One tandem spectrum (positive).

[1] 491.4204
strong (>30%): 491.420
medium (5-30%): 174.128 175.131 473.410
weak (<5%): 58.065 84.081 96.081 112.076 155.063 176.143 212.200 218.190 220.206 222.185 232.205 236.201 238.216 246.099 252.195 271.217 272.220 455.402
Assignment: Tentative composition C30H55N2O3+. Confidence 0.89. Retention 4.0 min.
Peak formulas, by exact mass: 491.420 C30H55N2O3+ precursor; 473.410 C30H53N2O2+ (loss of H2O); 252.195 C15H26NO2+; 238.216 C15H28NO+; 236.201 C15H26NO+; 232.205 C16H26N+; 222.185 C14H24NO+; 220.206 C15H26N+; 218.190 C15H24N+; 212.200 C13H26NO+; 176.143 C12H18N+; 174.128 C12H16N+; 112.076 C6H10NO+; 96.081 C6H10N+; 84.081 C5H10N+; 58.065 C3H8N+

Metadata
Source given for the study: environmental samples
Mass spectrometer: Q Exactive
Study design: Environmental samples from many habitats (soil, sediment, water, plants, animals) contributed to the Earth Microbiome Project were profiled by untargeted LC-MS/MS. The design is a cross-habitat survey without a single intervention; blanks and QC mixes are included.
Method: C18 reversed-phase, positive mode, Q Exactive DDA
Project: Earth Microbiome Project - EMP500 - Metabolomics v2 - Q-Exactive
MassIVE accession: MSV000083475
